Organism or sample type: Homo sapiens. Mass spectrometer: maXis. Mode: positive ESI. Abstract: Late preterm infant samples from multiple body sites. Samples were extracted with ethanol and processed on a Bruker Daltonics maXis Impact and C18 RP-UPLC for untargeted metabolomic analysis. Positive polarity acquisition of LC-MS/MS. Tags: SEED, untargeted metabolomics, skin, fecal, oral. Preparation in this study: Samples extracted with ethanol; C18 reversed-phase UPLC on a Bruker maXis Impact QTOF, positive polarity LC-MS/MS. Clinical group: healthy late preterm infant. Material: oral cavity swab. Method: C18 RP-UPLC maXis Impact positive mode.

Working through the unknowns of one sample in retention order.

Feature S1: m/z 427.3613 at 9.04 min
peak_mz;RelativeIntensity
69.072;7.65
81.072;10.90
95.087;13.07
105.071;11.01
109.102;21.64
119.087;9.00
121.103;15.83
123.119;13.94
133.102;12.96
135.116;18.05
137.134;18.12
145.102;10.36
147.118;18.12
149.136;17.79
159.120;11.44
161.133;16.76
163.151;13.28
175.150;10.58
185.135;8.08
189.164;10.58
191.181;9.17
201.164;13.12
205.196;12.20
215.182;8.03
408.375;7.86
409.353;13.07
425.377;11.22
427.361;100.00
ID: Ion C29H47O2+, likely [M+H]+ of C29H46O2; structure open. This scan alone may not settle the call.
Fragment ions: 81.072 = C6H9+; 95.087 = C7H11+; 105.071 = C8H9+; 109.102 = C8H13+; 119.087 = C9H11+; 121.103 = C9H13+; 123.119 = C9H15+; 133.102 = C10H13+; 135.116 = C10H15+; 137.134 = C10H17+; 145.102 = C11H13+; 147.118 = C11H15+; 161.133 = C12H17+; 189.164 = C14H21+; 191.181 = C14H23+; 201.164 = C15H21+; 205.196 = C15H25+; 427.361 = C29H47O2+ (precursor)

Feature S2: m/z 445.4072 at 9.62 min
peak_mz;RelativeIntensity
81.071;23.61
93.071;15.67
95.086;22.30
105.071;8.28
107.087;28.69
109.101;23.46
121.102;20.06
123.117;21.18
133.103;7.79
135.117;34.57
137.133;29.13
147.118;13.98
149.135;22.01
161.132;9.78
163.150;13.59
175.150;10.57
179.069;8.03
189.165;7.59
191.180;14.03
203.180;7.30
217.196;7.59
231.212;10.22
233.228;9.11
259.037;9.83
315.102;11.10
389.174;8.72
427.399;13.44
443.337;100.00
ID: Mass differences fit H2O to 427.399. Low-mass fragments fit 163.150 C12H19+, 137.133 C10H17+, 123.117 C9H15+, 121.102 C9H13+, 107.087 C8H11+, 95.086 C7H11+, 93.071 C7H9+, 81.071 C6H9+. No confident formula. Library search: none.

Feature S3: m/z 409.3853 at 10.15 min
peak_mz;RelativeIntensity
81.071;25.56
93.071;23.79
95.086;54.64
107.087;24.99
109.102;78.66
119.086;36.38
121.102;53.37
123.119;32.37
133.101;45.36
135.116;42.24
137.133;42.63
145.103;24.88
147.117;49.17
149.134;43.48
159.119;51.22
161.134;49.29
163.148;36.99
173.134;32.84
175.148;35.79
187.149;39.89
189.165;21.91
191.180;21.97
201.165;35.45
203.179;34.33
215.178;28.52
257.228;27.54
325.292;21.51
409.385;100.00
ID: Ion formula probably C30H49+. This scan alone may not settle the call.
Fragment ions: 81.071 = C6H9+; 93.071 = C7H9+; 95.086 = C7H11+; 107.087 = C8H11+; 109.102 = C8H13+; 119.086 = C9H11+; 121.102 = C9H13+; 123.119 = C9H15+; 133.101 = C10H13+; 135.116 = C10H15+; 137.133 = C10H17+; 147.117 = C11H15+; 149.134 = C11H17+; 159.119 = C12H15+; 161.134 = C12H17+; 163.148 = C12H19+; 173.134 = C13H17+; 175.148 = C13H19+; 187.149 = C14H19+; 189.165 = C14H21+; 191.180 = C14H23+; 201.165 = C15H21+; 203.179 = C15H23+; 215.178 = C16H23+; 257.228 = C19H29+; 325.292 = C24H37+; 409.385 = C30H49+ (precursor)
